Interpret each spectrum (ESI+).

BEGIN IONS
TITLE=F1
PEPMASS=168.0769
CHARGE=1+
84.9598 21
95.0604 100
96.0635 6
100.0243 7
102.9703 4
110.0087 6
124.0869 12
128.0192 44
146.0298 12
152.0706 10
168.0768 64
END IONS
Likely Spinacine, O=C(O)C1Cc2[nH]cnc2CN1 (C7H9N3O2, [M+H]+). Likely class: Carboxylic acids and derivatives. Estimated probability 0.83. Retention 14 s.
Annotated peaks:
- 168.0768 = C7H10N3O2+ precursor
- 124.0869 = C6H10N3+ (CO2 lost)
- 95.0604 = C5H7N2+ (C2H3NO2 lost)
Possible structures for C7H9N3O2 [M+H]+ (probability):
- Spinacine, O=C(O)C1Cc2[nH]cnc2CN1: 0.83
- other: 0.17

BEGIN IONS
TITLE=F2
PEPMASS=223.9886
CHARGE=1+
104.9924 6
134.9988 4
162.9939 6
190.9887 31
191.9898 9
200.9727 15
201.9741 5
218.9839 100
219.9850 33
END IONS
Reads as metal adduct ion. Estimated probability 0.58. Retention 15 s.

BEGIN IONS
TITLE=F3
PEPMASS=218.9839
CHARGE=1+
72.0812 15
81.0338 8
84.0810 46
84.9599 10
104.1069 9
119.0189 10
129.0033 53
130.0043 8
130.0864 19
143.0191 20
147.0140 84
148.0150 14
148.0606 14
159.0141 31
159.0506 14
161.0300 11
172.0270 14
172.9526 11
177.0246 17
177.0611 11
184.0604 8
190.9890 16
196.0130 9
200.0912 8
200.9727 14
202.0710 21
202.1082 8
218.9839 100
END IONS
Best ion formula, uncertain: C7H4N2NaO3S+. The call may need more than this one scan. Some main peaks are unassigned, so the spectrum may be mixed. Retention 15 s.

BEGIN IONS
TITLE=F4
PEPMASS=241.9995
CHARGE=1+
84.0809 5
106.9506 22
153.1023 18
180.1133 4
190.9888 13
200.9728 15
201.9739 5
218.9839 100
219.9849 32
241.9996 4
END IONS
Reads as inorganic or metal-containing ion. This scan alone may not settle the call. Estimated probability 0.78. Retention 15 s.

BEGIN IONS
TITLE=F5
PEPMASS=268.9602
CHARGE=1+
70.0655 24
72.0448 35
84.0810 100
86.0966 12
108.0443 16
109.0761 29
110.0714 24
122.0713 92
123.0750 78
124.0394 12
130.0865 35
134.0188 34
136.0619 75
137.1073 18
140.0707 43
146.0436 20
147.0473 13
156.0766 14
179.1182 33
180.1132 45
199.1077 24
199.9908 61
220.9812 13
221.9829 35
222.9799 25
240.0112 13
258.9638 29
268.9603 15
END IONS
Not annotated. Retention 15 s.

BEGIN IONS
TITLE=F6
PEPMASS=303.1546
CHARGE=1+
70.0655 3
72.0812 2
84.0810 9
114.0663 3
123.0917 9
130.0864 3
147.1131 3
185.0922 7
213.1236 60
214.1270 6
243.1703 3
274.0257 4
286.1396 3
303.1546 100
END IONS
Best ion formula, uncertain: C13H23N2O6+. The call may need more than this one scan. Estimated probability 0.66. Retention 16 s.
Annotated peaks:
- 303.1546 = C13H23N2O6+ precursor
- 213.1236 = C10H17N2O3+ (C3H6O3 lost)
- 185.0922 = C8H13N2O3+
- 147.1131 = C6H15N2O2+
- 130.0864 = C6H12NO2+
- 123.0917 = C7H11N2+
- 84.0810 = C5H10N+
- 72.0812 = C4H10N+
- 70.0655 = C4H8N+
Possible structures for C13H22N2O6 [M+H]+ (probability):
- Mycosporine glutaminol, COC1=C(NC(CO)CCC(N)=O)CC(O)(CO)CC1=O: 0.39
- Mycosporine-ornithine, COC1=C(NCCCC(N)C(=O)O)CC(O)(CO)CC1=O: 0.04
- other: 0.57

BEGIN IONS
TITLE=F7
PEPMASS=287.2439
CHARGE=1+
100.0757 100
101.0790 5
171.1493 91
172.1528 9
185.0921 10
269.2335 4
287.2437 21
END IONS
Likely N1,N12-Diacetylspermine, CC(=O)NCCCNCCCCNCCCNC(C)=O (C14H30N4O2, [M+H]+). Likely class: Carboximidic acids and derivatives. Estimated probability 0.73. Retention 16 s.
Annotated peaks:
- 287.2437 = C14H31N4O2+ precursor
- 269.2335 = C14H29N4O+ (H2O lost)
- 171.1493 = C9H19N2O+
- 100.0757 = C5H10NO+
Possible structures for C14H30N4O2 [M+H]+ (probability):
- N1,N12-Diacetylspermine, CC(=O)NCCCNCCCCNCCCNC(C)=O: 0.73
- other: 0.27

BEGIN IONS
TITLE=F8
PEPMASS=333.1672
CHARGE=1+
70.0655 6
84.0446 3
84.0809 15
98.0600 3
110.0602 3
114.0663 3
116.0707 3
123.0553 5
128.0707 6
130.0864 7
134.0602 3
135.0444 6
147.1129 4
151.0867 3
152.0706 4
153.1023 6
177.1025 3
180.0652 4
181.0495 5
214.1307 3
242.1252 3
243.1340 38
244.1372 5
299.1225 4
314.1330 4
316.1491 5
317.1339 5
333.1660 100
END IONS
Small ions: 151.0867 C8H11N2O+, 147.1129 C6H15N2O2+, 130.0864 C6H12NO2+, 128.0707 C6H10NO2+, 116.0707 C5H10NO2+, 110.0602 C6H8NO+, 84.0809 C5H10N+, 84.0446 C4H6NO+, 70.0655 C4H8N+. Often a marker: 84.0809 (lysine or pipecolate immonium), 70.0655 (proline immonium); isomers are possible. Retention 16 s.

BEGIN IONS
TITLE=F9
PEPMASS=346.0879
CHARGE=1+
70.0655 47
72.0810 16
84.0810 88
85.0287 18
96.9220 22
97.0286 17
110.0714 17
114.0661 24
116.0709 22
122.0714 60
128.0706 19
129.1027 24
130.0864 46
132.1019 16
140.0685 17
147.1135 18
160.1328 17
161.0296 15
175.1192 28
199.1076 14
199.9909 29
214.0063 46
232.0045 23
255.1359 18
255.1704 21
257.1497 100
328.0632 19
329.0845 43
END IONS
Small ions: 130.0864 C6H12NO2+, 129.1027 C6H13N2O+, 116.0709 C5H10NO2+, 114.0661 C4H8N3O+, 97.0286 C5H5O2+, 85.0287 C4H5O2+, 84.0810 C5H10N+, 72.0810 C4H10N+, 70.0655 C4H8N+. Often a marker: 84.0810 (lysine or pipecolate immonium), 70.0655 (proline immonium); isomers are possible. Retention 17 s.

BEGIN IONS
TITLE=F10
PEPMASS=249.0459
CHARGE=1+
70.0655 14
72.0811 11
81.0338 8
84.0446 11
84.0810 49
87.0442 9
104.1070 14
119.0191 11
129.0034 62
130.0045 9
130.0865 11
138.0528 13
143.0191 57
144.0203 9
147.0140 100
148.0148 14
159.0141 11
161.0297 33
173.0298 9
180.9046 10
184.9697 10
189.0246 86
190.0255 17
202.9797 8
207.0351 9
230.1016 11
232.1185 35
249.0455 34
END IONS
Losses from the precursor: C2H4O2 to 189.0246. Retention 17 s.

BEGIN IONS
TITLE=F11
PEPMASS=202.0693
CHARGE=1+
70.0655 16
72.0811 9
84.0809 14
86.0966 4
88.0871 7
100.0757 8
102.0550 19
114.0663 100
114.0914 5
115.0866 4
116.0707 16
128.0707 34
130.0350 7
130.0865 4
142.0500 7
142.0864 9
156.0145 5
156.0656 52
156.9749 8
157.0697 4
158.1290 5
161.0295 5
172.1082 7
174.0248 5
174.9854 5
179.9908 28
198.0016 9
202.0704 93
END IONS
Likely formula C8H11NO5 ([M+H]+, ion C8H12NO5+). Likely class: Carboxylic acids and derivatives. Estimated probability 0.74. Retention 17 s.
Annotated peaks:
- 202.0704 = C8H12NO5+ precursor
- 156.0656 = C7H10NO3+ (CH2O2 lost)
- 142.0500 = C6H8NO3+ (C2H4O2 lost)
- 130.0865 = C6H12NO2+ (C2O3 lost)
- 128.0707 = C6H10NO2+ (C2H2O3 lost)
- 116.0707 = C5H10NO2+ (C3H2O3 lost)
- 114.0914 = C6H12NO+ (C2O4 lost)
- 102.0550 = C4H8NO2+
- 100.0757 = C5H10NO+
- 86.0966 = C5H12N+
- 84.0809 = C5H10N+
- 72.0811 = C4H10N+
- 70.0655 = C4H8N+

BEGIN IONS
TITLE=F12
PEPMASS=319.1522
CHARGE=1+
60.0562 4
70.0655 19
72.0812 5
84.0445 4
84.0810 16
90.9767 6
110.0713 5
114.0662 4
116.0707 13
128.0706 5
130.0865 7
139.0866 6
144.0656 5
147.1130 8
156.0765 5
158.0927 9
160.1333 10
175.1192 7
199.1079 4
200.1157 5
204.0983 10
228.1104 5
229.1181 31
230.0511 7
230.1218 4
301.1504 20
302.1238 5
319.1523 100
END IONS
Small ions: 160.1333 C8H18NO2+, 156.0765 C6H10N3O2+, 147.1130 C6H15N2O2+, 144.0656 C6H10NO3+, 130.0865 C6H12NO2+, 116.0707 C5H10NO2+, 84.0810 C5H10N+, 84.0445 C4H6NO+, 72.0812 C4H10N+, 70.0655 C4H8N+. Often a marker: 84.0810 (lysine or pipecolate immonium), 70.0655 (proline immonium); isomers are possible. Retention 18 s.

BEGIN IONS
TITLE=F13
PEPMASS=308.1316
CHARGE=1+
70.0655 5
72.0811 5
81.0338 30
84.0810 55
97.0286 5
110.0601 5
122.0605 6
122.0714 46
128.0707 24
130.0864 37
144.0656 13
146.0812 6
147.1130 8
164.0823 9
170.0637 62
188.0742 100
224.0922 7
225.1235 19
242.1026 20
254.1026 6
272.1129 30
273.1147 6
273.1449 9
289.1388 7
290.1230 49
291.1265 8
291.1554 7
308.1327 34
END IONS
Small ions: 147.1130 C6H15N2O2+, 146.0812 C6H12NO3+, 144.0656 C6H10NO3+, 130.0864 C6H12NO2+, 128.0707 C6H10NO2+, 122.0605 C7H8NO+, 110.0601 C6H8NO+, 97.0286 C5H5O2+, 84.0810 C5H10N+, 81.0338 C5H5O+, 70.0655 C4H8N+. Often a marker: 84.0810 (lysine or pipecolate immonium); isomers are possible. Retention 18 s.

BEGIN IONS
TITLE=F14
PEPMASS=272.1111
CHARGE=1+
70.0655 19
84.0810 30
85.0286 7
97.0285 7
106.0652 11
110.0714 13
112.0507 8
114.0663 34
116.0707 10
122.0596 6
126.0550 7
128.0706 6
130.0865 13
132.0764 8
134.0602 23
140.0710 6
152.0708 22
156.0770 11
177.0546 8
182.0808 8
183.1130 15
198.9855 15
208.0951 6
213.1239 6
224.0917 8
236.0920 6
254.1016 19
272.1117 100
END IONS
Best ion formula, uncertain: C10H19NNaO6+. This ion alone may not settle the call. Estimated probability 0.56. Retention 18 s.
Annotated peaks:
- 272.1117 = C10H19NNaO6+ precursor
- 208.0951 = C9H15NNaO3+ (CH2O2 + H2O lost)
- 182.0808 = C9H12NO3+ (CH7NaO3 lost)
- 177.0546 = C10H9O3+ (H10NNaO3 lost)
- 152.0708 = C8H10NO2+
- 140.0710 = C7H10NO2+
- 134.0602 = C8H8NO+
- 130.0865 = C6H12NO2+
- 128.0706 = C6H10NO2+
- 126.0550 = C6H8NO2+
- 122.0596 = C7H8NO+
- 106.0652 = C7H8N+
- 97.0285 = C5H5O2+
- 85.0286 = C4H5O2+
- 84.0810 = C5H10N+
- 70.0655 = C4H8N+

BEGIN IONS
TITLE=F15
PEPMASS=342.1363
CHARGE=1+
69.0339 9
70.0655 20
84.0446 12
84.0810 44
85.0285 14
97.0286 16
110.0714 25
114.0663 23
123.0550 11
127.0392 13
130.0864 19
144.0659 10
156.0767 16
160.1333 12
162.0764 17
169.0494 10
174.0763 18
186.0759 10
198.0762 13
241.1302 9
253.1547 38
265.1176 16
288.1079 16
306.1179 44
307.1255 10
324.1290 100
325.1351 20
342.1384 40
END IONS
Small ions: 160.1333 C8H18NO2+, 144.0659 C6H10NO3+, 130.0864 C6H12NO2+, 127.0392 C6H7O3+, 97.0286 C5H5O2+, 85.0285 C4H5O2+, 84.0810 C5H10N+, 84.0446 C4H6NO+, 70.0655 C4H8N+, 69.0339 C4H5O+. Often a marker: 84.0810 (lysine or pipecolate immonium), 70.0655 (proline immonium); isomers are possible. Retention 18 s.

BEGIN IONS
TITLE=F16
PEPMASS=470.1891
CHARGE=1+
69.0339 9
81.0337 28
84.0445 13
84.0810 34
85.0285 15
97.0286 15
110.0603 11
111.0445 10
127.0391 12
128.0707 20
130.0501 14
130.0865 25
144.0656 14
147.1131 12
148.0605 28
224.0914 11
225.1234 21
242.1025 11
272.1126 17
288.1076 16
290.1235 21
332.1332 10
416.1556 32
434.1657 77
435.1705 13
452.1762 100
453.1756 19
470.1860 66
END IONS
Small ions: 147.1131 C6H15N2O2+, 144.0656 C6H10NO3+, 130.0865 C6H12NO2+, 130.0501 C5H8NO3+, 128.0707 C6H10NO2+, 127.0391 C6H7O3+, 111.0445 C6H7O2+, 110.0603 C6H8NO+, 97.0286 C5H5O2+, 85.0285 C4H5O2+, 84.0810 C5H10N+, 84.0445 C4H6NO+, 81.0337 C5H5O+, 69.0339 C4H5O+. Often a marker: 84.0810 (lysine or pipecolate immonium); isomers are possible. Tentative formulas, best first: C19H28N5O9+ (score 0.10, explains 92%). Retention 18 s.

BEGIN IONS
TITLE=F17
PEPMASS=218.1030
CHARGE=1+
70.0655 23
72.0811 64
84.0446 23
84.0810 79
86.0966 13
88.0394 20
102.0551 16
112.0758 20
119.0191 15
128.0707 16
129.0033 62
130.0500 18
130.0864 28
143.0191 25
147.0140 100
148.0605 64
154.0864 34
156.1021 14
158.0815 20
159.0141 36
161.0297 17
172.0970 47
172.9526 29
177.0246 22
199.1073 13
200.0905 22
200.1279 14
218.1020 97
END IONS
Likely formula C9H15NO5 ([M+H]+, ion C9H16NO5+). Estimated probability 0.97. Retention 19 s.
Annotated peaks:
- 218.1020 = C9H16NO5+ precursor
- 172.0970 = C8H14NO3+ (CH2O2 lost)
- 158.0815 = C7H12NO3+ (C2H4O2 lost)
- 156.1021 = C8H14NO2+ (CH2O3 lost)
- 154.0864 = C8H12NO2+ (CH2O2 + H2O lost)
- 148.0605 = C5H10NO4+ (C4H6O lost)
- 130.0864 = C6H12NO2+ (C3H4O3 lost)
- 130.0500 = C5H8NO3+ (C4H8O2 lost)
- 128.0707 = C6H10NO2+ (C3H6O3 lost)
- 112.0758 = C6H10NO+
- 102.0551 = C4H8NO2+
- 88.0394 = C3H6NO2+
- 86.0966 = C5H12N+
- 84.0810 = C5H10N+
- 84.0446 = C4H6NO+
- 72.0811 = C4H10N+
- 70.0655 = C4H8N+

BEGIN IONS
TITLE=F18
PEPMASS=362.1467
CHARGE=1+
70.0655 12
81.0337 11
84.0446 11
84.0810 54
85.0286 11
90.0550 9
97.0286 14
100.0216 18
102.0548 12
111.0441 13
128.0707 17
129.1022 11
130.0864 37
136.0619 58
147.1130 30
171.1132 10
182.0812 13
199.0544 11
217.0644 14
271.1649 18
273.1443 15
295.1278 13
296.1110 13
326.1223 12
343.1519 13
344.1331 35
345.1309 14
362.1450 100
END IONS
Small ions: 147.1130 C6H15N2O2+, 130.0864 C6H12NO2+, 128.0707 C6H10NO2+, 111.0441 C6H7O2+, 102.0548 C4H8NO2+, 97.0286 C5H5O2+, 90.0550 C3H8NO2+, 85.0286 C4H5O2+, 84.0810 C5H10N+, 84.0446 C4H6NO+, 81.0337 C5H5O+, 70.0655 C4H8N+. Often a marker: 84.0810 (lysine or pipecolate immonium), 84.0446 (glutamate or glutamine fragment), 70.0655 (proline immonium); isomers are possible. Retention 19 s.

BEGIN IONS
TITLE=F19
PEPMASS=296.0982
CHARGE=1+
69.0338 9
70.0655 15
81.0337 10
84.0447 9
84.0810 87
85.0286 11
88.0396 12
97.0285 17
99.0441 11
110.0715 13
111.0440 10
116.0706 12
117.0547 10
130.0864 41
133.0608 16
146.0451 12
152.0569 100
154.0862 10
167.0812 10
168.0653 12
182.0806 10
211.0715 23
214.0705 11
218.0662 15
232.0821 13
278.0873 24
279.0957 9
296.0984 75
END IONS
Likely formula C10H17NO9 ([M+H]+, ion C10H18NO9+). This scan alone may not settle the call. Estimated probability 0.93. Retention 20 s.
Annotated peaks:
- 296.0984 = C10H18NO9+ precursor
- 278.0873 = C10H16NO8+ (H2O lost)
- 232.0821 = C9H14NO6+ (CH2O2 + H2O lost)
- 218.0662 = C8H12NO6+ (C2H6O3 lost)
- 214.0705 = C9H12NO5+ (CH6O4 lost)
- 182.0806 = C9H12NO3+
- 168.0653 = C8H10NO3+
- 154.0862 = C8H12NO2+
- 146.0451 = C5H8NO4+
- 130.0864 = C6H12NO2+
- 117.0547 = C5H9O3+
- 116.0706 = C5H10NO2+
- 111.0440 = C6H7O2+
- 99.0441 = C5H7O2+
- 97.0285 = C5H5O2+
- 88.0396 = C3H6NO2+
- 85.0286 = C4H5O2+
- 84.0810 = C5H10N+
- 84.0447 = C4H6NO+
- 81.0337 = C5H5O+
- 70.0655 = C4H8N+
- 69.0338 = C4H5O+
Possible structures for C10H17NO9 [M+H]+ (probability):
- O=C(O)CC(NCC1(O)OC(CO)C(O)C1O)C(=O)O: 0.10
- O=C(O)CC(NCC(=O)C(O)C(O)C(O)CO)C(=O)O: 0.05
- other: 0.85

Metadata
Source: Mus musculus
MS platform: Q Exactive
Study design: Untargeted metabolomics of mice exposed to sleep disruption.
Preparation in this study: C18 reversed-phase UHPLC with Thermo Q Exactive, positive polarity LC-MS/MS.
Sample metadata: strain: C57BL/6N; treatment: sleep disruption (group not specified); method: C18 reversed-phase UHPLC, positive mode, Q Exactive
Title: ONR MouseStudy
